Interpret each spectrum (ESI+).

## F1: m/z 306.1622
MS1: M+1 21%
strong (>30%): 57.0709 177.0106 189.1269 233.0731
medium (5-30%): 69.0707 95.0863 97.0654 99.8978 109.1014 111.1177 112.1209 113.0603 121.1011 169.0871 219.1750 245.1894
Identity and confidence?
Low-mass fragments fit 121.1011 C9H13+, 111.1177 C8H15+, 109.1014 C8H13+, 97.0654 C6H9O+, 95.0863 C7H11+, 69.0707 C5H9+. RT = 875 s Collision energy 30.

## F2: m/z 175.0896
strong (>30%): 88.0222 [C3H6NS+ loss of C4H9NO] 130.0327 [C5H8NOS+ loss of C2H7N]
medium (5-30%): 72.9380 98.9602 113.9641 114.9559 115.9645 116.9718 117.9801 132.9672 141.9586 142.9600 161.0090 175.0897 [C7H15N2OS+ (precursor)]
weak (<5%): 73.9382 90.9482 159.9687 161.9692
Which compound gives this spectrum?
[M+H]+ of C7H14N2OS; best candidate, uncertain: N,N-dimethylmorpholine-4-carbothioamide, CN(C)C(=S)N1CCOCC1. RT = 875 s Collision energy 30.
Ranked candidates for C7H14N2OS [M+H]+: N,N-dimethylmorpholine-4-carbothioamide, CN(C)C(=S)N1CCOCC1: 54% | none of these: 46%

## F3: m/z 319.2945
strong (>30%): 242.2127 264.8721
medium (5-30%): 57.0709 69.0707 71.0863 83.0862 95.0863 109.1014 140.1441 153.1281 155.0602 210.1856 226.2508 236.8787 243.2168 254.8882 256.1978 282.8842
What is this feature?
Low-mass fragments fit 109.1014 C8H13+, 95.0863 C7H11+, 83.0862 C6H11+, 71.0863 C5H11+, 69.0707 C5H9+. RT = 875 s Collision energy 30.

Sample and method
Organism or sample type: Homo sapiens
Mass spectrometer: Agilent 6545 QTOF
Strain: MDA-MB-231
Extract: 80% methanol
Genotype: KDM2B knockdown (shKDM2B)
Material: breast cancer cells
Run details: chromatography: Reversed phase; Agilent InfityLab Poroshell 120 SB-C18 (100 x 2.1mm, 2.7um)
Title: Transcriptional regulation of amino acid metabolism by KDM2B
